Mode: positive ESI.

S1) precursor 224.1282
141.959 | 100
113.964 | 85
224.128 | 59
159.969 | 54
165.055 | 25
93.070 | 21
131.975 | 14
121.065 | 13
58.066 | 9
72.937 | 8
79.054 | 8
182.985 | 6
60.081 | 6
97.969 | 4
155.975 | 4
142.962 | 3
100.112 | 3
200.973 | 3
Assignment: Composition C12H18NO3+; not identified further. This scan alone may not settle the call. Some main peaks are unassigned, so the spectrum may be mixed. RT 256 s.

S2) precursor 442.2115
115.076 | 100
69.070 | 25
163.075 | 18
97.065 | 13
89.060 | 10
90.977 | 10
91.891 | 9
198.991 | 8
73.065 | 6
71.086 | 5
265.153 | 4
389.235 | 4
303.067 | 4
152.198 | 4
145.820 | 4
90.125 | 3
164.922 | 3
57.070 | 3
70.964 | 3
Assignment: C18H36NO9S+; most likely C18H32O9S as [M+NH4]+. No structure assigned. (p = 0.89). RT 256 s.
Peak assignments: m/z 198.991 C4H7O7S+; m/z 163.075 C10H11O2+; m/z 115.076 C6H11O2+; m/z 97.065 C6H9O+; m/z 89.060 C4H9O2+; m/z 73.065 C4H9O+; m/z 71.086 C5H11+; m/z 69.070 C5H9+

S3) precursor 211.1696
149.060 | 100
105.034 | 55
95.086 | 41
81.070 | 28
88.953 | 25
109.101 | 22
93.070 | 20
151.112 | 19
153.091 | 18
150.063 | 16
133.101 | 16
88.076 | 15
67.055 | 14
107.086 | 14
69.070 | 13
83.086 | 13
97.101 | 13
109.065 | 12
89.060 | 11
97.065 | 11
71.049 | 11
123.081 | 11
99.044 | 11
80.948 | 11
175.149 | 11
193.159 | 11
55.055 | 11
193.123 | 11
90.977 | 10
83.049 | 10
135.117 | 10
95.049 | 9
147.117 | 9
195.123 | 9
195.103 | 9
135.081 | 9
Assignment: C13H23O2+; most likely C13H22O2 as [M+H]+. No structure assigned. (p = 0.83). RT 252 s.
Peak assignments: m/z 193.159 C13H21O+ (H2O lost); m/z 175.149 C13H19+ (2 H2O lost); m/z 153.091 C9H13O2+ (C4H10 lost); m/z 151.112 C10H15O+ (C3H8O lost); m/z 147.117 C11H15+ (C2H8O2 lost); m/z 135.117 C10H15+ (C3H8O2 lost); m/z 133.101 C10H13+ (C3H10O2 lost); m/z 123.081 C8H11O+ (C5H12O lost); m/z 109.101 C8H13+; m/z 109.065 C7H9O+; m/z 107.086 C8H11+; m/z 99.044 C5H7O2+; m/z 97.101 C7H13+; m/z 97.065 C6H9O+; m/z 95.086 C7H11+; m/z 95.049 C6H7O+; m/z 93.070 C7H9+; m/z 83.086 C6H11+; m/z 83.049 C5H7O+; m/z 81.070 C6H9+; m/z 71.049 C4H7O+; m/z 69.070 C5H9+; m/z 67.055 C5H7+; m/z 55.055 C4H7+

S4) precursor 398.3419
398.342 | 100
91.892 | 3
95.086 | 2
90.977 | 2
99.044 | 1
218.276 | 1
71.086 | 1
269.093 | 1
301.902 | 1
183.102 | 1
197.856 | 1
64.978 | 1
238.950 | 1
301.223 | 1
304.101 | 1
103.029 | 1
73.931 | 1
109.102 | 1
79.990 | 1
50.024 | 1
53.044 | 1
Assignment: Composition C27H44NO+; not identified further. This scan alone may not settle the call. RT 252 s.

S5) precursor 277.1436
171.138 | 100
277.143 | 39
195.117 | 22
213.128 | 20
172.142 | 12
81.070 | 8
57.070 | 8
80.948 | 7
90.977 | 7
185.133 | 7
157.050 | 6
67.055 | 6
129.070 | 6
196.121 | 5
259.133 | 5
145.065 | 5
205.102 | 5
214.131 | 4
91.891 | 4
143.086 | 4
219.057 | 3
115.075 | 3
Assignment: Composition C16H21O4+; not identified further. RT 259 s.

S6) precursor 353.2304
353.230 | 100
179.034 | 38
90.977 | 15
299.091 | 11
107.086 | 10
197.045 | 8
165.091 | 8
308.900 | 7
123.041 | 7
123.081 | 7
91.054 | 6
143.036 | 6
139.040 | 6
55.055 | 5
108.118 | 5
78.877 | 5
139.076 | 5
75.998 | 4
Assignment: Best ion formula, uncertain: C18H34NaO5+. This scan alone may not settle the call. RT 253 s.

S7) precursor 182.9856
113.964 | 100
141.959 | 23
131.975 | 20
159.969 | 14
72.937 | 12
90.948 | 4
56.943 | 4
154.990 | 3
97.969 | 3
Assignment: Likely inorganic or metal-containing ion. (p = 0.80). RT 254 s.

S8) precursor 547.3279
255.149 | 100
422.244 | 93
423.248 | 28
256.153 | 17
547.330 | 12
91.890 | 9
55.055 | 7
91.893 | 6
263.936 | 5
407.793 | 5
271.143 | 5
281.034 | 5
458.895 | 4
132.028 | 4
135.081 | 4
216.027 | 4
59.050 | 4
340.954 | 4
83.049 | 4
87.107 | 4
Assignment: C32H43N4O4+; most likely C32H42N4O4 as [M+H]+. No structure assigned. Likely class: Tetrapyrroles and derivatives. (p = 0.77). RT 252 s.
Peak assignments: m/z 547.330 C32H43N4O4+ precursor; m/z 422.244 C25H32N3O3+; m/z 271.143 C16H19N2O2+; m/z 255.149 C16H19N2O+; m/z 135.081 C9H11O+; m/z 55.055 C4H7+

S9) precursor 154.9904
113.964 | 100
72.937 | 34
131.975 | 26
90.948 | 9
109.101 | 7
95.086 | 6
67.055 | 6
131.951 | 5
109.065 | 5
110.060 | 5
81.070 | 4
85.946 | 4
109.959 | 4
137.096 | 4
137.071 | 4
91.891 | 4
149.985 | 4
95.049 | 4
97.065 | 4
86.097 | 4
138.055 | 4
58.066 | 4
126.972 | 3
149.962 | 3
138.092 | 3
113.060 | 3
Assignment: Probably not a sample metabolite as such: iron adduct ion, FeC4H7N2O+. (p = 0.96). RT 260 s.

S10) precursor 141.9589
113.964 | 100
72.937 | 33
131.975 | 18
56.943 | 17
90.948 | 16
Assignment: Likely inorganic or metal-containing ion. (p = 0.80). RT 258 s.

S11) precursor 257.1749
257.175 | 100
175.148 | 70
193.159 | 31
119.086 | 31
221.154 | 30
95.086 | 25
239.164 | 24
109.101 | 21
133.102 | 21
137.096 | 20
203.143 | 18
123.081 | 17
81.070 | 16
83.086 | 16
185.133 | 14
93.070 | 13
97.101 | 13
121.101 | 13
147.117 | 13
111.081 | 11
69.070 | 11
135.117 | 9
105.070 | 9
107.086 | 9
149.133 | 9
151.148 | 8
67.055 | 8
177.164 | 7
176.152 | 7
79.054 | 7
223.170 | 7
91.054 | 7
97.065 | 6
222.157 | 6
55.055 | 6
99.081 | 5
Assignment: Tentatively the lipid FA 14:2;O2 (C14H24O4, [M+H]+). (p = 0.65). RT 258 s.
Peak assignments: m/z 257.175 C14H25O4+ precursor; m/z 239.164 C14H23O3+ (H2O lost); m/z 221.154 C14H21O2+ (2 H2O lost); m/z 203.143 C14H19O+ (3 H2O lost); m/z 193.159 C13H21O+ (CH2O2 + H2O lost); m/z 185.133 C14H17+ (H8O4 lost); m/z 177.164 C13H21+ (CH4O4 lost); m/z 175.148 C13H19+ (CH6O4 lost); m/z 151.148 C11H19+; m/z 149.133 C11H17+; m/z 147.117 C11H15+; m/z 137.096 C9H13O+; m/z 135.117 C10H15+; m/z 133.102 C10H13+; m/z 123.081 C8H11O+; m/z 121.101 C9H13+; m/z 119.086 C9H11+; m/z 111.081 C7H11O+; m/z 109.101 C8H13+; m/z 107.086 C8H11+; m/z 105.070 C8H9+; m/z 99.081 C6H11O+; m/z 97.101 C7H13+; m/z 97.065 C6H9O+; m/z 95.086 C7H11+; m/z 93.070 C7H9+; m/z 91.054 C7H7+; m/z 83.086 C6H11+; m/z 81.070 C6H9+; m/z 79.054 C6H7+; m/z 69.070 C5H9+; m/z 67.055 C5H7+; m/z 55.055 C4H7+

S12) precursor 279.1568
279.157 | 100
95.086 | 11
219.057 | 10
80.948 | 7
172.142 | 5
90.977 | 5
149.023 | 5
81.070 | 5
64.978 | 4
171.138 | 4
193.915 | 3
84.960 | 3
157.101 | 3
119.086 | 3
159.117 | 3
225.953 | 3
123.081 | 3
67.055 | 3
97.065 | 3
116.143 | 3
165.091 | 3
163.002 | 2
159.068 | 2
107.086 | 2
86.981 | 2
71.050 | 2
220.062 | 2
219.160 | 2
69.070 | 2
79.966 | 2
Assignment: Best ion formula, uncertain: C14H24NaO4+. Another ion of the same compound would help confirm this. RT 258 s.

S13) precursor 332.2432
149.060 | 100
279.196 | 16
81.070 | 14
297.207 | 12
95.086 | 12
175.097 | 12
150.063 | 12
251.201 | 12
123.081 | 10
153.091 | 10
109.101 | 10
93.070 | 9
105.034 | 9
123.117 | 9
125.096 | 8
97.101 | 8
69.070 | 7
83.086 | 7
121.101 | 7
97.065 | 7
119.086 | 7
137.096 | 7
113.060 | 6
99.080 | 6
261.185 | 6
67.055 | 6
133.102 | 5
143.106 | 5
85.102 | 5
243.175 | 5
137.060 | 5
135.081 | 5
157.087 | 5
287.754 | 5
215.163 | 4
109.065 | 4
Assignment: [M+NH4]+ of C17H30O5; a weak lead is 5-oxoheptadecanedioic acid, O=C(O)CCCCCCCCCCCC(=O)CCCC(=O)O or something close to it. Likely class: Fatty Acyls. (p = 0.51). RT 259 s.
Peak assignments: m/z 297.207 C17H29O4+ (H2O + NH3 lost); m/z 279.196 C17H27O3+ (2 H2O + NH3 lost); m/z 261.185 C17H25O2+ (H9NO3 lost); m/z 251.201 C16H27O2+ (CH7NO3 lost); m/z 243.175 C17H23O+ (H11NO4 lost); m/z 175.097 C8H15O4+; m/z 157.087 C8H13O3+; m/z 153.091 C9H13O2+; m/z 149.060 C9H9O2+; m/z 143.106 C8H15O2+; m/z 137.096 C9H13O+; m/z 137.060 C8H9O2+; m/z 135.081 C9H11O+; m/z 133.102 C10H13+; m/z 125.096 C8H13O+; m/z 123.117 C9H15+; m/z 123.081 C8H11O+; m/z 121.101 C9H13+; m/z 119.086 C9H11+; m/z 113.060 C6H9O2+; m/z 109.101 C8H13+; m/z 109.065 C7H9O+; m/z 105.034 C7H5O+; m/z 99.080 C6H11O+; m/z 97.101 C7H13+; m/z 97.065 C6H9O+; m/z 95.086 C7H11+; m/z 93.070 C7H9+; m/z 85.102 C6H13+; m/z 83.086 C6H11+; m/z 81.070 C6H9+; m/z 69.070 C5H9+; m/z 67.055 C5H7+
Possible structures for C17H30O5 [M+NH4]+ (probability): 30% 9-oxoheptadecanedioic acid, O=C(O)CCCCCCCC(=O)CCCCCCCC(=O)O; 4% 5-oxoheptadecanedioic acid, O=C(O)CCCCCCCCCCCC(=O)CCCC(=O)O; 3% 6-oxoheptadecanedioic acid, O=C(O)CCCCCCCCCCC(=O)CCCCC(=O)O; 63% other

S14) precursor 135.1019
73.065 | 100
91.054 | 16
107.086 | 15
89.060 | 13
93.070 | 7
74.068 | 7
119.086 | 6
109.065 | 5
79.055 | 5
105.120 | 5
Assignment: [M+H]+ of C6H14O3, probably 2-(2-Ethoxyethoxy)ethanol, CCOCCOCCO. Likely class: Organooxygen compounds. This scan alone may not settle the call. (p = 0.78). RT 255 s.
Peak assignments: m/z 89.060 C4H9O2+ (C2H6O lost); m/z 73.065 C4H9O+ (piece *CCOCC)
Possible structures for C6H14O3 [M+H]+ (probability): 78% 2-(2-Ethoxyethoxy)ethanol, CCOCCOCCO; 22% other

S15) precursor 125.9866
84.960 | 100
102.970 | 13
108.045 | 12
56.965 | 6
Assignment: Probably not a sample metabolite as such: calcium adduct ion, CaC3H4NO2+. (p = 0.65). RT 254 s.

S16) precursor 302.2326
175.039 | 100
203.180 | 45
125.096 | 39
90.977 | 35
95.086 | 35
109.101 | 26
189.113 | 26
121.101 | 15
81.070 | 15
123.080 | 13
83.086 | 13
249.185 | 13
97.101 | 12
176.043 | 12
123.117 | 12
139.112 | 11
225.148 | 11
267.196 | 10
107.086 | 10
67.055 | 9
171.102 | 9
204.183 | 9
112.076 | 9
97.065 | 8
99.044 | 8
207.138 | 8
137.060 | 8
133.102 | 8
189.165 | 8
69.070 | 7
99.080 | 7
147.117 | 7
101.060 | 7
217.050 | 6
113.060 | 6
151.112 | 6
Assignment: C16H32NO4+; most likely C16H28O4 as [M+NH4]+. No structure assigned. (p = 0.90). RT 251 s.
Peak assignments: m/z 267.196 C16H27O3+ (H2O + NH3 lost); m/z 249.185 C16H25O2+ (2 H2O + NH3 lost); m/z 225.148 C13H21O3+ (C3H11NO lost); m/z 207.138 C13H19O2+ (C3H13NO2 lost); m/z 203.180 C15H23+ (CH9NO4 lost); m/z 189.165 C14H21+; m/z 189.113 C9H17O4+; m/z 171.102 C9H15O3+; m/z 151.112 C10H15O+; m/z 147.117 C11H15+; m/z 139.112 C9H15O+; m/z 137.060 C8H9O2+; m/z 133.102 C10H13+; m/z 125.096 C8H13O+; m/z 123.117 C9H15+; m/z 123.080 C8H11O+; m/z 121.101 C9H13+; m/z 113.060 C6H9O2+; m/z 109.101 C8H13+; m/z 107.086 C8H11+; m/z 101.060 C5H9O2+; m/z 99.080 C6H11O+; m/z 99.044 C5H7O2+; m/z 97.101 C7H13+; m/z 97.065 C6H9O+; m/z 95.086 C7H11+; m/z 83.086 C6H11+; m/z 81.070 C6H9+; m/z 69.070 C5H9+; m/z 67.055 C5H7+

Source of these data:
Source: Homo sapiens
MS platform: Q Exactive
Study design: Untargeted LC-MS metabolomics of human stool samples from an Alzheimer's disease research center cohort.
Sample metadata: material: stool
Project: U19 Stanford ADRC Samples
Keywords: metabolomics, stool samples
MassIVE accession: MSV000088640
